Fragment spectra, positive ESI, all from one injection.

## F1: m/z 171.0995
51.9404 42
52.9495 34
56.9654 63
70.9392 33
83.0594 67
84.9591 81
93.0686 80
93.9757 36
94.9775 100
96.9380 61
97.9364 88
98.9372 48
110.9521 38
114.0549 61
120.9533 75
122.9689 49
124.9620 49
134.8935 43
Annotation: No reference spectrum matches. No formula scored well. Small ions: 114.0549 C5H8NO2+.

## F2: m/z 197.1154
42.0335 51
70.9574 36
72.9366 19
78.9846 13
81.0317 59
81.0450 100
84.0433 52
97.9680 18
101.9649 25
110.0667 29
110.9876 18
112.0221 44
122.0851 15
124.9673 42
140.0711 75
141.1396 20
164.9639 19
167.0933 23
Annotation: Best ion formula, uncertain: C9H18NaO3+. This scan alone may not settle the call. Much of the strong signal is not assigned to this ion.

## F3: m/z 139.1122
41.0391 38 C3H5+ (C6H10O lost)
43.0185 14 C2H3O+ (C7H12 lost)
43.0549 10 C3H7+ (C6H8O lost)
55.0181 3
55.0545 15 C4H7+ (C5H8O lost)
57.0701 8 C4H9+ (C5H6O lost)
69.0338 100 C4H5O+ (C5H10 lost)
69.0700 6 C5H9+ (C4H6O lost)
77.0388 4
79.0543 7 C6H7+ (C3H8O lost)
83.0492 8 C5H7O+ (C4H8 lost)
91.0543 4 C7H7+ (C2H8O lost)
93.0696 9 C7H9+ (C2H6O lost)
97.0651 13 C6H9O+ (C3H6 lost)
105.0696 4 C8H9+ (CH6O lost)
121.1011 3
124.0864 3
139.1114 11 C9H15O+ (precursor)
Annotation: Likely Isophorone, CC1=CC(=O)CC(C)(C)C1 (C9H14O, [M+H]+). Class: Organooxygen compounds. (p = 0.74).
Structure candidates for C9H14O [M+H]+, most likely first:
Isophorone, CC1=CC(=O)CC(C)(C)C1, p=0.74
3,4,5-trimethylcyclohex-2-en-1-one, CC1=CC(=O)CC(C)C1C, p=0.10
4-ethyl-3,4-dimethylcyclopent-2-en-1-one, CCC1(C)CC(=O)C=C1C, p=0.04
3,5,6-trimethylcyclohex-2-en-1-one, CC1=CC(=O)C(C)C(C)C1, p=0.03
other, p=0.09

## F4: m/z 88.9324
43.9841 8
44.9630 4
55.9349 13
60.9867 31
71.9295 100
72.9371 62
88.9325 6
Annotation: Likely inorganic or metal-containing ion. (p = 0.80).

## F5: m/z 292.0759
65.0387 14 C5H5+
67.0424 3
93.0321 9
93.0440 8 C5H5N2+
94.0525 33 C5H6N2+•
95.0602 43 C5H7N2+
108.0441 33 C6H6NO+
109.0465 3
134.0598 100 C8H8NO+
136.0745 9 C8H10NO+
150.0550 7 C8H8NO2+
156.0108 7 C6H6NO2S+
157.0065 10 C5H5N2O2S+
162.0191 4
184.0856 6
198.0215 86 C8H8NO3S+ (C5H6N2 lost)
226.0968 87 C13H12N3O+ (H2O2S lost)
292.0750 50 C13H14N3O3S+ (precursor)
Annotation: Likely CC(=O)Nc1ccc(S(=O)(=O)Nc2ccccn2)cc1 (C13H13N3O3S, [M+H]+). Class: Benzene and substituted derivatives. (p = 0.82).
Structure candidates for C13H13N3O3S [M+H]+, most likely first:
CC(=O)Nc1ccc(S(=O)(=O)Nc2ccccn2)cc1, p=0.82
other, p=0.18

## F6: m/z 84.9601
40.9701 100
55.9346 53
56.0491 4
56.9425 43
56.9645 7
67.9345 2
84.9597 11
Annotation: Likely inorganic or metal-containing ion. (p = 0.80).

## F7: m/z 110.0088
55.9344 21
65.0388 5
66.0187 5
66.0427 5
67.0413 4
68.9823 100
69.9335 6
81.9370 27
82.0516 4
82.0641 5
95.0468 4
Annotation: Likely inorganic or metal-containing ion. (p = 0.80).

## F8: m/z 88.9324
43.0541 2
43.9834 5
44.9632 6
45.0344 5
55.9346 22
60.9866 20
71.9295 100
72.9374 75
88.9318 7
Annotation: Likely inorganic or metal-containing ion. (p = 0.80).

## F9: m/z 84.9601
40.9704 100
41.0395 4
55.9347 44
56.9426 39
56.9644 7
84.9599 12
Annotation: Likely inorganic or metal-containing ion. (p = 0.80).

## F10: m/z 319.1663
44.0492 4
58.0660 4 C3H8N+
60.0815 26 C3H10N+
70.0292 4 C3H4NO+
85.0288 100 C4H5O2+
130.0649 97 C9H8N+
140.0159 2
144.1028 9
170.0567 2
174.8987 2
176.0703 29 C10H10NO2+
180.0785 2
242.1168 2
260.0891 12
273.0309 4
319.1656 39 C17H23N2O4+ (precursor)
Annotation: Tentatively C[N+](C)(C)CC(CC(=O)[O-])OC(=O)Cc1c[nH]c2ccccc12 (C17H22N2O4, [M+H]+). Class: Indoles and derivatives. (p = 0.61).
Structure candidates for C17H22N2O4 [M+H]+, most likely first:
C[N+](C)(C)CC(CC(=O)[O-])OC(=O)Cc1c[nH]c2ccccc12, p=0.61
other, p=0.39

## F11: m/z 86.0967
40.9703 12
41.0391 100 C3H5+ (C2H7N lost)
43.0548 70 C3H7+ (C2H5N lost)
44.0134 19
44.0503 53 C2H6N+ (C3H6 lost)
44.9920 9
56.0490 8 C3H6N+ (C2H6 lost)
56.9413 4
57.0591 7
57.9398 10
58.9964 5
71.0701 4
Annotation: Best ion formula, uncertain: C5H12N+. The call may need more than this one scan. (p = 0.72).

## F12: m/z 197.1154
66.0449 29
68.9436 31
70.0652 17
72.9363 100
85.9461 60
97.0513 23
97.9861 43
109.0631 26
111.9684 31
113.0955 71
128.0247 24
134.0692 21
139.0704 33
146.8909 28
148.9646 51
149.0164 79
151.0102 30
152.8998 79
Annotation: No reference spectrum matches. No formula scored well.

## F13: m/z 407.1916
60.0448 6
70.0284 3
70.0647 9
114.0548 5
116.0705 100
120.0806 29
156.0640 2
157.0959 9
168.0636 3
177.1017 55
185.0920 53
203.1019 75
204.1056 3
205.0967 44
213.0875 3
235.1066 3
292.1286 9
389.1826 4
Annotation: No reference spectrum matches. No formula scored well. Small ions: 120.0806 C8H10N+, 116.0705 C5H10NO2+, 114.0548 C5H8NO2+, 70.0647 C4H8N+, 60.0448 C2H6NO+. Often a marker: 120.0806 (phenylalanine immonium); isomers are possible.

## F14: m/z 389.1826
70.0645 31 C4H8N+
114.0561 13
116.0715 6
120.0808 7 C8H10N+
139.0858 12 C7H11N2O+
143.1198 6
156.0636 10
157.0981 19
171.0766 9 C7H11N2O3+
185.0914 100 C8H13N2O3+
213.0851 22
242.1125 27 C10H16N3O4+
243.1142 11
255.9827 7
292.1282 9 C14H18N3O4+ (C5H7NO lost)
321.0727 8
332.1620 14
389.1819 11 C19H25N4O5+ (precursor)
Annotation: Best ion formula, uncertain: C19H25N4O5+. (p = 0.59).
Structure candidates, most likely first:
NCC(=O)NC(Cc1ccccc1)C(=O)NC(CO)C(=O)N1CCCC1C(=O)O as [M+H-H2O]+, p=0.07
O=C1NCC(=O)N2CCCC2C(=O)NC(CO)C(=O)NC1Cc1ccccc1 as [M+H]+ (in silico), p=0.05
NC(Cc1ccccc1)C(=O)NCC(=O)NC(CO)C(=O)N1CCCC1C(=O)O as [M+H-H2O]+ (in silico), p=0.03
other, p=0.85

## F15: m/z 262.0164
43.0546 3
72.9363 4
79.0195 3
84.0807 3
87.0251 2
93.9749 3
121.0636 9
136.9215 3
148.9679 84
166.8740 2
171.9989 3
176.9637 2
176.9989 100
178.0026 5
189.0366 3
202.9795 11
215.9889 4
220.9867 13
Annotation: Likely iron adduct ion: FeC11H12NO3+. (p = 0.51).

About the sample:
Organism: Homo sapiens
Instrument: 6545 Q-TOF LC/MS
Sample: dose: 20 uL injection
Study: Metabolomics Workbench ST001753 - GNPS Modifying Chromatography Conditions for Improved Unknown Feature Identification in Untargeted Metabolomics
Keywords: GNPS
Accession: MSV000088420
